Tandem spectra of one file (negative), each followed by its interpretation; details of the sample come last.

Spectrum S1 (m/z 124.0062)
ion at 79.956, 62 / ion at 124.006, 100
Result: Reads as inorganic or metal-containing ion. Estimated probability 0.80. Retention 11.7 min. Collision energy 35.

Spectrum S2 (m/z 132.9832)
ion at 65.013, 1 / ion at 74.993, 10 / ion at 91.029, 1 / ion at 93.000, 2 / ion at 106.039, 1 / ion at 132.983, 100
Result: No formula scored well. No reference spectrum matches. Retention 11.7 min. Collision energy 35.

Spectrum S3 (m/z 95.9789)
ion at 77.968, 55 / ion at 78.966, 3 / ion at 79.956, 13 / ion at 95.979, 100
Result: Reads as inorganic or metal-containing ion. Estimated probability 0.80. Retention 11.7 min. Collision energy 35.

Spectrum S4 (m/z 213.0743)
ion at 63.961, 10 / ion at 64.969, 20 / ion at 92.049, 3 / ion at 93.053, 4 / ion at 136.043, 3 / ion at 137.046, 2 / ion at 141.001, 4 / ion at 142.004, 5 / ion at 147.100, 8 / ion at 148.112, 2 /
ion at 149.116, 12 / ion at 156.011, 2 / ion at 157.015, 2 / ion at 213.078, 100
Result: Fragments with one fitting formula: 92.049 C6H6N-. No formula scored well. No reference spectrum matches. The spectrum may be mixed. Retention 11.7 min. Collision energy 35.

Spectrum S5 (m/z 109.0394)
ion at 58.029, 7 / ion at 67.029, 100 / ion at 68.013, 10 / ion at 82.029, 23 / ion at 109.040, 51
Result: Mass differences fit HCN to 82.029, C2H2O to 67.029. Fragments with one fitting formula: 82.029 C4H4NO-, 68.013 C3H2NO-, 67.029 C3H3N2-. No formula scored well. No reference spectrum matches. Retention 11.7 min. Collision energy 35.

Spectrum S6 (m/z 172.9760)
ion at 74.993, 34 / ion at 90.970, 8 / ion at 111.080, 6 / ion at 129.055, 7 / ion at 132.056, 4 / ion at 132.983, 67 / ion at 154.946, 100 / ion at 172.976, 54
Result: No formula scored well. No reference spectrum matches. The spectrum may be mixed. Retention 11.7 min. Collision energy 35.

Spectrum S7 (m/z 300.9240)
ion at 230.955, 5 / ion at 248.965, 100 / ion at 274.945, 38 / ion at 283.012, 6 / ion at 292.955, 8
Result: Reads as inorganic or metal-containing ion. Estimated probability 0.80. Retention 11.7 min. Collision energy 35.

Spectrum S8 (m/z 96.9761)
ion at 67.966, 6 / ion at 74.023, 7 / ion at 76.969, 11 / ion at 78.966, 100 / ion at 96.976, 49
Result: Mass differences fit H2O to 78.966. Assigned ions: 78.966 CFOS-, 76.969 CHO2S-. Best ion formula, uncertain: CH2FO2S-. Estimated probability 0.52. The spectrum may be mixed. Retention 11.7 min. Collision energy 35.
Chance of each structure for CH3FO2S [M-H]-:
- Methanesulfonyl fluoride, CS(=O)(=O)F 49%
- none of these 51%

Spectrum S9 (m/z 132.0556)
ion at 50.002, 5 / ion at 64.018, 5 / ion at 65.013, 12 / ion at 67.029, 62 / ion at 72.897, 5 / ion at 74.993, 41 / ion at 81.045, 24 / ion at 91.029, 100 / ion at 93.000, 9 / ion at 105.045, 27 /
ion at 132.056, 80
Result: Mass differences fit HCN to 105.045. Fragments with one fitting formula: 105.045 C6H5N2-, 91.029 C5H3N2-, 64.018 C4H2N-. No formula scored well. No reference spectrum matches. Retention 11.7 min. Collision energy 35.

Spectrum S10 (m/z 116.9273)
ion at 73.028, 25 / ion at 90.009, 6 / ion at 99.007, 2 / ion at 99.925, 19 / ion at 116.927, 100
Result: No formula scored well. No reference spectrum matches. Retention 11.7 min. Collision energy 35.

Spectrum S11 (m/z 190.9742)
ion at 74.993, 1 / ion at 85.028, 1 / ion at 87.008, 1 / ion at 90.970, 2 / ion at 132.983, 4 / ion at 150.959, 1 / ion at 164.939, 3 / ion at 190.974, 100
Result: Reads as inorganic or metal-containing ion. Estimated probability 0.80. Retention 11.7 min. Collision energy 35.

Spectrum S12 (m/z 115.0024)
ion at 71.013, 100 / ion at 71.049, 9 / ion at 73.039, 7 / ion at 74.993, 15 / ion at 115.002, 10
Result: Mass differences fit CO2 to 71.013. Fragments with one fitting formula: 71.013 C3H3O2-. No formula scored well. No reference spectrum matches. Retention 11.7 min. Collision energy 35.

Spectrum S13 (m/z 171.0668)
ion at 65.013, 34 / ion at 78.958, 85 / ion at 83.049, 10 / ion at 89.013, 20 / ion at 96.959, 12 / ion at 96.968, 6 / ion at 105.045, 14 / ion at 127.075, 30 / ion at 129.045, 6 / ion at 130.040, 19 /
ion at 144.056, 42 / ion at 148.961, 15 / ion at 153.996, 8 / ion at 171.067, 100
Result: Mass differences fit HCN to 144.056, CO2 to 127.075. Fragments with one fitting formula: 130.040 C7H4N3-, 129.045 C8H5N2-, 127.075 C7H11O2-. No formula scored well. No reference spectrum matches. Retention 11.8 min. Collision energy 35.

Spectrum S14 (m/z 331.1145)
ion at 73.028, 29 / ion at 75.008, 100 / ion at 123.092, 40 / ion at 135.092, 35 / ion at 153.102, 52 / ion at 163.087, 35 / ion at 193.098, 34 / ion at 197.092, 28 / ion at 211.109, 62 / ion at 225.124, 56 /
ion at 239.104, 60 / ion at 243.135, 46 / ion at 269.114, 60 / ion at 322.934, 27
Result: Fragments with one fitting formula: 153.102 C8H13N2O-, 135.092 C8H11N2-, 123.092 C7H11N2-, 75.008 C2H3O3-, 73.028 C3H5O2-. No formula scored well. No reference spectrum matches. Retention 11.8 min. Collision energy 35.

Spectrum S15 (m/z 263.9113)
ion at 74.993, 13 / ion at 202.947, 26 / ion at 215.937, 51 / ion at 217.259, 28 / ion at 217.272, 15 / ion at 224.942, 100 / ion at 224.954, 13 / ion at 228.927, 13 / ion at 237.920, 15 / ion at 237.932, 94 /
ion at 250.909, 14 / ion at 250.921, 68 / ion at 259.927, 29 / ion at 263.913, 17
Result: Reads as inorganic or metal-containing ion. Estimated probability 0.80. Retention 11.8 min. Collision energy 35.

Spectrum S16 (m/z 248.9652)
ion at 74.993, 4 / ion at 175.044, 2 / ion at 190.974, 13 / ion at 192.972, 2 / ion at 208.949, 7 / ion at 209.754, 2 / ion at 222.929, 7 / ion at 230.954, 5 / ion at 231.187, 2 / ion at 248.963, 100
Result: Reads as inorganic or metal-containing ion. Estimated probability 0.80. Retention 11.9 min. Collision energy 35.

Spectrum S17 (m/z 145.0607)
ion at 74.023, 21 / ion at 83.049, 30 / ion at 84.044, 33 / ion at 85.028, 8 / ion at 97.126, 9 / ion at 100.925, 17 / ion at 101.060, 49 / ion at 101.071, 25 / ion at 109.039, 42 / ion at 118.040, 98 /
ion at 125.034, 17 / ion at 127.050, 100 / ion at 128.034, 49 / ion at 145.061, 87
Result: Mass differences fit 2 H2O to 109.039, CO2 to 101.071. Fragments with one fitting formula: 128.034 C5H6NO3-, 127.050 C5H7N2O2-, 101.071 C4H9N2O-, 101.060 C5H9O2-, 85.028 C4H5O2-, 84.044 C4H6NO-, 74.023 C2H4NO2-. No formula scored well. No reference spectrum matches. Retention 11.9 min. Collision energy 35.

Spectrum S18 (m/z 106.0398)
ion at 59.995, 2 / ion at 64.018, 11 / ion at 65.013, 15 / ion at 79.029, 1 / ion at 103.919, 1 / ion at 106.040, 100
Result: Fragments with one fitting formula: 79.029 C4H3N2-, 64.018 C4H2N-. No formula scored well. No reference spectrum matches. Retention 12.0 min. Collision energy 35.

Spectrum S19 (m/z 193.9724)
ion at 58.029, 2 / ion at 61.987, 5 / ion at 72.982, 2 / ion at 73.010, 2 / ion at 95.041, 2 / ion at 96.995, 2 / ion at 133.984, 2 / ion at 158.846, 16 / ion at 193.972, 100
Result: Reads as inorganic or metal-containing ion. Estimated probability 0.80. Retention 12.0 min. Collision energy 35.

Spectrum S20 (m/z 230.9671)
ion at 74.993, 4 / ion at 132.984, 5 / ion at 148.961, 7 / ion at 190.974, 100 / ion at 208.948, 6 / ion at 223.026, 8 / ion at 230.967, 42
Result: Reads as inorganic or metal-containing ion. Estimated probability 0.80. Retention 12.0 min. Collision energy 35.

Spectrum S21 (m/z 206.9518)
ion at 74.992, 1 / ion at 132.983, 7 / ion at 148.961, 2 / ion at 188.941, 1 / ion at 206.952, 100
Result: Reads as inorganic or metal-containing ion. A better scan would help confirm this. Estimated probability 0.78. Retention 12.0 min. Collision energy 35.

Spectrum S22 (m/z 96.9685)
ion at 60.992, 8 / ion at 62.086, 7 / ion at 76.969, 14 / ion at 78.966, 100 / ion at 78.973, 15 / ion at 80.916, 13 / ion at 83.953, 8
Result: Reads as inorganic or metal-containing ion. Estimated probability 0.80. Retention 12.0 min. Collision energy 35.

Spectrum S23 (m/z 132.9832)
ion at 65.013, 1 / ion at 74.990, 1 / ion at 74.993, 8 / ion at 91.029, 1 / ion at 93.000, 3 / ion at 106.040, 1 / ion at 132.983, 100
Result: No formula scored well. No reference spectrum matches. Retention 12.0 min. Collision energy 35.

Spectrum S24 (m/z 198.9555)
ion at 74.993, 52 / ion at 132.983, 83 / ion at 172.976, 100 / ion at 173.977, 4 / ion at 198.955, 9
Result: Reads as inorganic or metal-containing ion. Estimated probability 0.80. Retention 12.1 min. Collision energy 35.

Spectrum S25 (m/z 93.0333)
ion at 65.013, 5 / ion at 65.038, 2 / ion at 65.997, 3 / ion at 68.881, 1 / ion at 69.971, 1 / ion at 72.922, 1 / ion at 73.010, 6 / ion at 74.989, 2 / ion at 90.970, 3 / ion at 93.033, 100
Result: Fragments with one fitting formula: 65.038 C5H5-. No formula scored well. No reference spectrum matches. The spectrum may be mixed. Retention 12.1 min. Collision energy 35.

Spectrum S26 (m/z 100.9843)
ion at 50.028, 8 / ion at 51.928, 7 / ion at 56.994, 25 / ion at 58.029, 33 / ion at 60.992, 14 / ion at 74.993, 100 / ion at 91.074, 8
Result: No formula scored well. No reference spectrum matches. The spectrum may be mixed. Retention 12.1 min. Collision energy 35.

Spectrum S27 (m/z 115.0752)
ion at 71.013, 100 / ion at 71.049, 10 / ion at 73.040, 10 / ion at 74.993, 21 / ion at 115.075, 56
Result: Fragments with one fitting formula: 73.040 C2H5N2O-, 71.013 C3H3O2-. No formula scored well. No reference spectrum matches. The spectrum may be mixed. Retention 12.2 min. Collision energy 35.

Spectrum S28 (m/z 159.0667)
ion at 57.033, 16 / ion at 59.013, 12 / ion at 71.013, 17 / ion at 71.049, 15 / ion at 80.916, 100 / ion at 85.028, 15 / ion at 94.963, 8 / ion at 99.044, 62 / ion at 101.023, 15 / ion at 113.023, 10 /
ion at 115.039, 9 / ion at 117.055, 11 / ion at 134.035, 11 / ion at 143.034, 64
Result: Mass differences fit C2H2O to 117.055, C2H4O2 to 99.044. Main product ions: 143.034 C6H7O4-, 99.044 C5H7O2-. Best ion formula, uncertain: C7H11O4-. Estimated probability 0.81. Retention 12.3 min. Collision energy 35.

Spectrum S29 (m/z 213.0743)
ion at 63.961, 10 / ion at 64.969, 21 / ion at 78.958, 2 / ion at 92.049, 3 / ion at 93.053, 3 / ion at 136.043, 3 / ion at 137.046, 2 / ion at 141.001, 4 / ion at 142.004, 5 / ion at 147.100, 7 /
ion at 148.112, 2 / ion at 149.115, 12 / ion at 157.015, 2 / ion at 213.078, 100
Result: Fragments with one fitting formula: 92.049 C6H6N-. No formula scored well. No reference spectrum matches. The spectrum may be mixed. Retention 12.3 min. Collision energy 35.

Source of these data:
Instrument: Q Exactive
Study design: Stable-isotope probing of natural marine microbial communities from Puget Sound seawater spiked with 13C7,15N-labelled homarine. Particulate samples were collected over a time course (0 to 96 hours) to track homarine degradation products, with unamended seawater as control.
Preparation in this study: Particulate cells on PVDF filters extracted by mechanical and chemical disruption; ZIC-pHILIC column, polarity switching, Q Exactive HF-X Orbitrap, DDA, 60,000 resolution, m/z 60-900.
Material: marine particulate matter on filter
Dose: 90 nM
Setting: Puget Sound seawater, 8 m depth, summer
Time: 48 hours
Method: HILIC negative mode DDA
Treatment: 13C7,15N-labelled homarine
Latitude and longitude as deposited: 48.15 N, 123.01 W
Project: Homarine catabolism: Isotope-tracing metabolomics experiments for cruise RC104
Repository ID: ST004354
